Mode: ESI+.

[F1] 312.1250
42.0332 2
43.0171 3
46.0648 11 C2H8N+
55.0165 2
55.0285 4
56.0484 3
57.0329 4 C3H5O+
70.0296 2
70.0646 2
82.0385 2
84.0421 2
89.0585 1
110.0330 12 C4H4N3O+
119.0491 1
127.0379 2
135.0282 13
136.0738 2
137.0425 1
137.0781 6
165.0523 5
180.0853 100
181.0886 10
Likely N2,N2-Dimethylguanosine, CN(C)c1nc2c(ncn2C2OC(CO)C(O)C2O)c(=O)[nH]1 (C12H17N5O5, [M+H]+). Estimated probability 0.84. Retention 324 s. Energy setting: 20.
Candidates for C12H17N5O5 [M+H]+, with the chance of each: N2,N2-Dimethylguanosine, CN(C)c1nc2c(ncn2C2OC(CO)C(O)C2O)c(=O)[nH]1, p=0.84; something else, p=0.16

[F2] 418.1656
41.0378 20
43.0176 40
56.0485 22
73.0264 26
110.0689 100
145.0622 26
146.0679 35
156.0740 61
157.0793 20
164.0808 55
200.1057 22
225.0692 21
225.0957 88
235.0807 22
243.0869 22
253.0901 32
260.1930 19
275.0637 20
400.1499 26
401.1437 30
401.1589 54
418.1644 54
By mass alone: 73.0264 C3H5O2+, 56.0485 C3H6N+, 43.0176 C2H3O+, 41.0378 C3H5+. Retention 324 s. Energy setting: 20.

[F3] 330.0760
41.0379 6 C3H5+
44.9776 7
45.0331 13 C2H5O+
53.0378 11 C4H5+
56.9633 6
57.0345 6 C3H5O+
60.0815 8 C3H10N+
61.0269 6 C2H5O2+
70.0641 19 C4H8N+
80.0464 6
84.0817 10 C5H10N+
99.0149 8
108.0449 16 C6H6NO+
136.0366 100
141.0988 8
154.0477 79 C7H8NO3+
154.0840 9 C8H12NO2+
155.0512 14
171.0601 6
182.0765 8
201.0762 6 C9H13O5+
247.9919 6
Tentative composition C13H16NO9+. A better scan would help confirm this. Estimated probability 0.73. Retention 325 s. Energy setting: 20.

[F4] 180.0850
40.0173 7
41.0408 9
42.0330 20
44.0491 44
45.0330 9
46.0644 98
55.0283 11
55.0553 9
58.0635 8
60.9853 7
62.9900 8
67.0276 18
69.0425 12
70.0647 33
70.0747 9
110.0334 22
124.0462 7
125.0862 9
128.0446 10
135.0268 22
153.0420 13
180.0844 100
Losses from the precursor: C2H7N to 135.0268. Tentative formulas, best first: C6H14NO5+, score 0.58; C10H14NS+, score 0.17. Assuming C6H14NO5+: assigned ions: 135.0268 C4H7O5+, 70.0647 C4H8N+, 58.0635 C3H8N+, 55.0553 C4H7+, 46.0644 C2H8N+, 45.0330 C2H5O+, 44.0491 C2H6N+, 42.0330 C2H4N+, 40.0173 C2H2N+. Retention 325 s. Energy setting: 20.

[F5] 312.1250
43.0207 1
43.0295 1
45.0325 2
46.0645 13 C2H8N+
55.0171 2
55.0285 2
57.0324 3
70.0635 1
71.0595 1
107.0327 2
110.0328 13 C4H4N3O+
122.0556 3
135.0278 9
137.0433 2
137.0795 3
148.1095 1
162.0734 1
165.0616 3
180.0851 100
181.0708 2
181.0880 8
Likely N2,N2-Dimethylguanosine, CN(C)c1nc2c(ncn2C2OC(CO)C(O)C2O)c(=O)[nH]1 (C12H17N5O5, [M+H]+). Estimated probability 0.86. Retention 325 s. Energy setting: 20.
Candidates for C12H17N5O5 [M+H]+, with the chance of each: N2,N2-Dimethylguanosine, CN(C)c1nc2c(ncn2C2OC(CO)C(O)C2O)c(=O)[nH]1, p=0.86; something else, p=0.14

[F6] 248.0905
44.0488 31 C2H6N+
45.9759 15
53.0384 92 C4H5+
55.0164 37 C3H3O+
55.0532 100 C4H7+
61.0082 27
79.0532 38 C6H7+
83.0497 26 C5H7O+
95.0480 20 C6H7O+
107.0468 55 C7H7O+
109.0213 15
111.0393 17
114.0353 24
135.0410 49
136.0587 32
155.1154 18
159.0557 15
171.0621 23
177.1130 15
183.1106 33
185.0226 16
205.1034 14
Tentative composition C13H14NO4+. Estimated probability 0.53. Retention 325 s. Energy setting: 20.

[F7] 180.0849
40.0173 9 C2H2N+
42.0420 8
43.0288 6
44.0488 35 C2H6N+
46.0646 100 C2H8N+
47.0681 6
55.0280 6
56.9646 7
59.0480 7 C3H7O+
70.0640 12 C4H8N+
71.0595 7
83.0479 5 C5H7O+
110.0332 16
111.0344 5
121.0513 6
133.0639 7
135.0261 14
136.0294 6
137.0802 10 C5H13O4+
153.0207 6
162.0755 11 C6H12NO4+
180.0858 62 C6H14NO5+ precursor
Tentative composition C6H14NO5+. Estimated probability 0.68. Retention 325 s. Energy setting: 20.

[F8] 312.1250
45.0328 1
46.0639 1
57.0323 2
110.0327 10 C4H4N3O+
122.0565 3
134.0930 1
135.0278 12
137.0795 5 C5H13O4+
138.0832 1
162.0759 1
163.0586 2
165.0619 4
180.0849 100
181.0884 8
Likely N2,N2-Dimethylguanosine, CN(C)c1nc2c(ncn2C2OC(CO)C(O)C2O)c(=O)[nH]1 (C12H17N5O5, [M+H]+). Class: Purine nucleosides. Estimated probability 0.88. Retention 325 s. Energy setting: 20.
Candidates for C12H17N5O5 [M+H]+, with the chance of each: N2,N2-Dimethylguanosine, CN(C)c1nc2c(ncn2C2OC(CO)C(O)C2O)c(=O)[nH]1, p=0.88; something else, p=0.12

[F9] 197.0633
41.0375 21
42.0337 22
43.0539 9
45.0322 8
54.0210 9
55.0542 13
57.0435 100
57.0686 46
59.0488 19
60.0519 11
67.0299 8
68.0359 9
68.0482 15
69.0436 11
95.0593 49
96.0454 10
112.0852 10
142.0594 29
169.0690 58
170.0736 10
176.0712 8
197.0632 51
Losses from the precursor: CO to 169.0690. By mass alone: 69.0436 C3H5N2+, 67.0299 C3H3N2+, 59.0488 C3H7O+, 57.0686 C4H9+, 57.0435 C2H5N2+, 55.0542 C4H7+, 45.0322 C2H5O+, 43.0539 C3H7+, 42.0337 C2H4N+, 41.0375 C3H5+. Retention 326 s. Energy setting: 20.

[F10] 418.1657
81.0308 9
110.0694 59 C5H8N3+
146.0698 11 C8H8N3+
156.0747 100 C6H10N3O2+
157.0642 12 C11H9O+
160.0918 11
164.0795 44 C8H10N3O+
166.0576 10
190.0505 9 C10H8NO3+
208.0670 11
225.0958 61 C9H13N4O3+
236.0630 12
241.1112 9 C6H17N4O6+
243.0772 10
253.0898 29 C10H13N4O4+
271.1012 9 C10H15N4O5+
304.1454 12
305.1653 10
327.1331 9 C18H19N2O4+
400.1584 27 C19H22N5O5+
401.1369 18
418.1638 25
C19H24N5O6+; most likely C19H23N5O6 as [M+H]+. No structure assigned. A better scan would help confirm this. Estimated probability 0.78. Retention 326 s. Energy setting: 20.
Candidates for C19H23N5O6 [M+H]+, with the chance of each: NC(CC(=O)O)C(=O)NC(Cc1cnc[nH]1)C(=O)NC(Cc1ccccc1)C(=O)O, p=0.30; something else, p=0.70

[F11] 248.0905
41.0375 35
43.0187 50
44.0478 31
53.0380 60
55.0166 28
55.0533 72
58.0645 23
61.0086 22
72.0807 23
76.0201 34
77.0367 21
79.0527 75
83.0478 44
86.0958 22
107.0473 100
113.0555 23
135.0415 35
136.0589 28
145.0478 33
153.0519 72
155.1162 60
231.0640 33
Losses from the precursor: NH3 to 231.0640. By mass alone: 86.0958 C5H12N+, 72.0807 C4H10N+, 58.0645 C3H8N+, 55.0533 C4H7+, 55.0166 C3H3O+, 44.0478 C2H6N+, 43.0187 C2H3O+, 41.0375 C3H5+. Possible markers: 86.0958 (leucine or isoleucine immonium). Tentative formulas, best first: C8H19NNaO4S+, score 0.11. Retention 326 s. Energy setting: 20.

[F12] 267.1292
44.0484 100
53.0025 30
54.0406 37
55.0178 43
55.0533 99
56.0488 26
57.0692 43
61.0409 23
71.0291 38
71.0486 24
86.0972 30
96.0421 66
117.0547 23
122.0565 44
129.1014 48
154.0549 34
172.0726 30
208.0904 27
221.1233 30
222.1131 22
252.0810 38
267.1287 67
Losses from the precursor: CH2O2 to 221.1233. By mass alone: 86.0972 C5H12N+, 57.0692 C4H9+, 56.0488 C3H6N+, 55.0533 C4H7+, 55.0178 C3H3O+, 44.0484 C2H6N+. Possible markers: 86.0972 (leucine or isoleucine immonium). Tentative formulas, best first: C13H19N2O4+, score 0.19. Retention 326 s. Energy setting: 20.

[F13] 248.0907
41.0374 40 C3H5+
44.0486 56 C2H6N+
53.0378 40 C4H5+
55.0532 100 C4H7+
56.0557 17
61.0074 19
67.0523 15 C5H7+
77.0364 34 C6H5+
79.0527 91 C6H7+
81.0327 19 C5H5O+
81.0683 20 C6H9+
83.0456 17
95.0467 16
107.0473 68 C7H7O+
135.0423 92 C8H7O2+
153.0573 15 C5H13O3S+
155.1151 15
166.0811 15
171.0640 19 C8H11O4+
183.1102 28
230.1140 20
231.0642 26
Tentative composition C10H18NO4S+. Estimated probability 0.61. Retention 326 s. Energy setting: 20.

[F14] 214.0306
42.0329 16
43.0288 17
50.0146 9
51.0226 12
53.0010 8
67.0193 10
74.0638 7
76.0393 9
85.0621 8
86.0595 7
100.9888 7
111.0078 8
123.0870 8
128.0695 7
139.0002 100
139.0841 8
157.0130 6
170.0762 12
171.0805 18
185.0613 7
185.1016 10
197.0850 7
Losses from the precursor: C2H5NO2 to 139.0002. By mass alone: 86.0595 C4H8NO+, 76.0393 C2H6NO2+, 67.0193 C4H3O+, 42.0329 C2H4N+. Tentative formulas, best first: C6H7F3NO4+, score 0.19. Retention 326 s. Energy setting: 20.

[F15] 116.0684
43.0537 8 C3H7+
56.9621 14
60.9400 2
66.9511 2
70.0644 100 C4H8N+
71.0658 12
[M+H]+ of C5H9NO2; a weak lead is Proline, O=C(O)C1CCCN1 or something close to it. Estimated probability 0.62. Retention 326 s. Energy setting: 20.
Candidates for C5H9NO2 [M+H]+, with the chance of each: Proline, O=C(O)C1CCCN1, p=0.45; something else, p=0.55

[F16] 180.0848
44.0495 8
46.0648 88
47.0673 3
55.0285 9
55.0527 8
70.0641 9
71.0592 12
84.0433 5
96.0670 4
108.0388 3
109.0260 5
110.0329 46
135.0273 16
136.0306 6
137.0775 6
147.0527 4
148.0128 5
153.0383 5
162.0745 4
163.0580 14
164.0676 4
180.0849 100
C7H10N5O+; most likely C7H9N5O as [M+H]+. No structure assigned. Retention 327 s. Energy setting: 20.

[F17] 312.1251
57.0328 1
110.0327 10 C4H4N3O+
122.0565 2
135.0280 7
136.0328 1
137.0795 3
162.0750 2
180.0850 100
181.0875 8
Likely N2,N2-Dimethylguanosine, CN(C)c1nc2c(ncn2C2OC(CO)C(O)C2O)c(=O)[nH]1 (C12H17N5O5, [M+H]+). Estimated probability 0.88. Retention 327 s. Energy setting: 20.
Candidates for C12H17N5O5 [M+H]+, with the chance of each: N2,N2-Dimethylguanosine, CN(C)c1nc2c(ncn2C2OC(CO)C(O)C2O)c(=O)[nH]1, p=0.88; something else, p=0.12

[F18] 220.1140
41.0379 92 C3H5+
42.0327 35 C2H4N+
43.0168 88 C2H3O+
44.0495 16 C2H6N+
45.0336 18 C2H5O+
55.0164 48 C3H3O+
56.0116 18 C2H2NO+
57.0689 47 C4H9+
59.0482 66 C3H7O+
67.0525 33 C5H7+
69.0691 42 C5H9+
72.0421 30
73.0636 17 C4H9O+
87.0777 17
87.0980 20
90.0542 100 C3H8NO2+
100.0387 21 C4H6NO2+
104.0765 20
117.0576 15
124.0708 17
124.0985 17
185.0951 24
C9H18NO5+; most likely C9H17NO5 as [M+H]+. No structure assigned. A better scan would help confirm this. Estimated probability 0.93. Retention 327 s. Energy setting: 20.
Candidates for C9H17NO5 [M+H]+, with the chance of each: pantothenic acid, CC(C)(CO)C(O)C(=O)NCCC(=O)O, p=0.21; something else, p=0.79

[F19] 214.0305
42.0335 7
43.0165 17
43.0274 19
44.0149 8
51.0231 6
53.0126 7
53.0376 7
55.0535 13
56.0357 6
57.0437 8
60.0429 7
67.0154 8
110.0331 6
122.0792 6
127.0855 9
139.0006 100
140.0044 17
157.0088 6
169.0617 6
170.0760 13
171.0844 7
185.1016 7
Losses from the precursor: C2H5NO2 to 139.0006. By mass alone: 60.0429 C2H6NO+, 53.0126 C2HN2+, 43.0165 C2H3O+, 42.0335 C2H4N+. Tentative formulas, best first: C6H7F3NO4+, score 0.17. Retention 327 s. Energy setting: 20.

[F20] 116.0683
41.0378 11 C3H5+
43.0528 10 C3H7+
55.9336 11
70.0641 100 C4H8N+
[M+H]+ of C5H9NO2; a weak lead is Proline, O=C(O)C1CCCN1 or something close to it. Estimated probability 0.59. Retention 327 s. Energy setting: 20.
Candidates for C5H9NO2 [M+H]+, with the chance of each: Proline, O=C(O)C1CCCN1, p=0.40; something else, p=0.60

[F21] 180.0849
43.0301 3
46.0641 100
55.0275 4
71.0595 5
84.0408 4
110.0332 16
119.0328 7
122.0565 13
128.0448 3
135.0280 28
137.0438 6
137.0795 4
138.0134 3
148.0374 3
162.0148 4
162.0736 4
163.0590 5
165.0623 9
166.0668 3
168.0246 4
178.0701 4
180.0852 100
C7H10N5O+; most likely C7H9N5O as [M+H]+. No structure assigned. Retention 327 s. Energy setting: 20.

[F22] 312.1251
110.0328 8 C4H4N3O+
135.0278 10
137.0794 2
162.0755 2
163.0587 1
180.0850 100
181.0871 8
Likely N2,N2-Dimethylguanosine, CN(C)c1nc2c(ncn2C2OC(CO)C(O)C2O)c(=O)[nH]1 (C12H17N5O5, [M+H]+). Estimated probability 0.88. Retention 327 s. Energy setting: 20.
Candidates for C12H17N5O5 [M+H]+, with the chance of each: N2,N2-Dimethylguanosine, CN(C)c1nc2c(ncn2C2OC(CO)C(O)C2O)c(=O)[nH]1, p=0.88; something else, p=0.12

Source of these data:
Source: Homo sapiens
Acquired on: Bruker TIMS tof MS
Study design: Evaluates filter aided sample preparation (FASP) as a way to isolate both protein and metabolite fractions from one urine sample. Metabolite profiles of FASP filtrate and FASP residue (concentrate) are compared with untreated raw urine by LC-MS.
Extract: untreated raw urine
Material: urine
Run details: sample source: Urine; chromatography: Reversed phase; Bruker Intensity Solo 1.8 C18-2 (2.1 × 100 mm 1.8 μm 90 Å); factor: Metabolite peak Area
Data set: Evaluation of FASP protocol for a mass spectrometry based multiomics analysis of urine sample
